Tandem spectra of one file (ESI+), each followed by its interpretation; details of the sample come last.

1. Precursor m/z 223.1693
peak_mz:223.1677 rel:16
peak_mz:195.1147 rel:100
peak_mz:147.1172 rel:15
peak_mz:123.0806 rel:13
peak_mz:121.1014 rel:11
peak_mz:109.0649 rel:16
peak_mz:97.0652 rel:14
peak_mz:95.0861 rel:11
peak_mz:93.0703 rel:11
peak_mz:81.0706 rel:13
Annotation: Composition C14H23O2+; not identified further. It comes off at 507 s.
Annotated peaks: m/z 223.1677 C14H23O2+ precursor | m/z 147.1172 C11H15+ | m/z 123.0806 C8H11O+ | m/z 121.1014 C9H13+ | m/z 109.0649 C7H9O+ | m/z 97.0652 C6H9O+ | m/z 95.0861 C7H11+ | m/z 93.0703 C7H9+ | m/z 81.0706 C6H9+

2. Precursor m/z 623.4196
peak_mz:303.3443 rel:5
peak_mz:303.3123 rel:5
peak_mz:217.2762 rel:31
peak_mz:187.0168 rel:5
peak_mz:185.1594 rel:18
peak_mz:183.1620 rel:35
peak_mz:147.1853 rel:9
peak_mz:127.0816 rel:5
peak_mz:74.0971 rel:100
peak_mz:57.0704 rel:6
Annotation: Low-mass fragments fit 74.0971 C4H12N+, 57.0704 C4H9+. It comes off at 525 s.

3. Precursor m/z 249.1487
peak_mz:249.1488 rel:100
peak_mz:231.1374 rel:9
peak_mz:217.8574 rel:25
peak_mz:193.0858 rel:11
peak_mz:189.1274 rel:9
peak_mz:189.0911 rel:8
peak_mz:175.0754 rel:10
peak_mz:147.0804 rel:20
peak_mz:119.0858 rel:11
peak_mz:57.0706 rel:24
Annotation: Likely formula C15H20O3 ([M+H]+, ion C15H21O3+). It comes off at 541 s.
Ranked candidates for C15H20O3 [M+H]+: Terrecyclic Acid, C=C1C(=O)CC2C3CCC(C(=O)O)C12CC3(C)C (0.27) | not listed (0.73)
Annotated peaks: m/z 249.1488 C15H21O3+ precursor | m/z 193.0858 C11H13O3+ | m/z 189.1274 C13H17O+ | m/z 189.0911 C12H13O2+ | m/z 175.0754 C11H11O2+ | m/z 147.0804 C10H11O+ | m/z 119.0858 C9H11+ | m/z 57.0706 C4H9+

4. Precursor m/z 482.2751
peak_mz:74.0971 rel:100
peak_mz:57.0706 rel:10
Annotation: Low-mass fragments fit 74.0971 C4H12N+, 57.0706 C4H9+. Ranked ion formulas (unconfirmed): C25H40NO8+ 0.52. It comes off at 551 s.

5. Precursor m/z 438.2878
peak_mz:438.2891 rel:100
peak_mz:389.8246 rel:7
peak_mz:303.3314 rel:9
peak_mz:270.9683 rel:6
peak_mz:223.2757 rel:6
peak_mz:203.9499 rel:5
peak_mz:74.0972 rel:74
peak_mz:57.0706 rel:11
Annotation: Low-mass fragments fit 74.0972 C4H12N+, 57.0706 C4H9+. It comes off at 593 s.

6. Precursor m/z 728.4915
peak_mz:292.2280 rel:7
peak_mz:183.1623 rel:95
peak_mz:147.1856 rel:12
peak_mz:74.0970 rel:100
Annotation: Low-mass fragments fit 74.0970 C4H12N+. Ranked ion formulas (unconfirmed): C46H67ClN3O2+ 0.24. It comes off at 652 s.

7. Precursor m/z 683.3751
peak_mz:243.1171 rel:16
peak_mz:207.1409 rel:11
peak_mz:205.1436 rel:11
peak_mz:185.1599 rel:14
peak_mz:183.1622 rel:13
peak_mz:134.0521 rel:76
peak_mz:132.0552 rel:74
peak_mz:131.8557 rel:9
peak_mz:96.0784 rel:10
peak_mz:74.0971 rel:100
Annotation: Low-mass fragments fit 74.0971 C4H12N+. It comes off at 662 s.

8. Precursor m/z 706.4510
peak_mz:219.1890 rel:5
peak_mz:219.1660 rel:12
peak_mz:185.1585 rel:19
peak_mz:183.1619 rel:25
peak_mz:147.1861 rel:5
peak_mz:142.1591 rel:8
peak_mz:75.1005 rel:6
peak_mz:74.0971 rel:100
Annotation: Low-mass fragments fit 142.1591 C9H20N+, 74.0971 C4H12N+. It comes off at 677 s.

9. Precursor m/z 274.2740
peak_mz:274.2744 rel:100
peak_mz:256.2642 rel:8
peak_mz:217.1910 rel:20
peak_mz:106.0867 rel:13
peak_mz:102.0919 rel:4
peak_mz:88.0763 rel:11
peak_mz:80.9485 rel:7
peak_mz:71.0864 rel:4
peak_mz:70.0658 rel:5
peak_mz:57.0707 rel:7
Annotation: Composition C16H36NO2+; not identified further. It comes off at 700 s.
Annotated peaks: m/z 274.2744 C16H36NO2+ precursor | m/z 256.2642 C16H34NO+ | m/z 106.0867 C4H12NO2+ | m/z 102.0919 C5H12NO+ | m/z 88.0763 C4H10NO+ | m/z 71.0864 C5H11+ | m/z 70.0658 C4H8N+ | m/z 57.0707 C4H9+

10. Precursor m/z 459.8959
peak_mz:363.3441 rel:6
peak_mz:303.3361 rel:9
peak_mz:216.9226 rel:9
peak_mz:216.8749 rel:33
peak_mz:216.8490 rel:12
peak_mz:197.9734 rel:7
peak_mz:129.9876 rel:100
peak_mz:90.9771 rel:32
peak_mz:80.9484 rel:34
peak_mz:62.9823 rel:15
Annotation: Likely inorganic or metal-containing ion. It comes off at 747 s.

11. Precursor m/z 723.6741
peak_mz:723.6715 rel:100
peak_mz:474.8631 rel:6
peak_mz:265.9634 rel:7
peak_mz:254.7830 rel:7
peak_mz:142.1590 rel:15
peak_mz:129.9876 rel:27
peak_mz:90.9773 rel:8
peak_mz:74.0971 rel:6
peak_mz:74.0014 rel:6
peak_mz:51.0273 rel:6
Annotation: Low-mass fragments fit 142.1590 C9H20N+, 74.0971 C4H12N+. It comes off at 772 s.

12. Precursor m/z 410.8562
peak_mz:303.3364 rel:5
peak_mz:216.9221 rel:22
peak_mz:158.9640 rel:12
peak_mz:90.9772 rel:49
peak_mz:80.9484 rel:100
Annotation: Likely inorganic or metal-containing ion. It comes off at 817 s.

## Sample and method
Source given for the study: environmental samples
Instrument: Q Exactive HF
Preparation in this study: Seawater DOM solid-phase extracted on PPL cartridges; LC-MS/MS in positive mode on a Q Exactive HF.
Setting: incubation experiment E1
Material: seawater dissolved organic matter
Extract: PPL solid-phase extraction
Method: LC-MS/MS positive mode, Q Exactive HF
Project: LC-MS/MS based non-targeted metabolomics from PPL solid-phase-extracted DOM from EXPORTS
Tags: DOM, LC-MS/MS
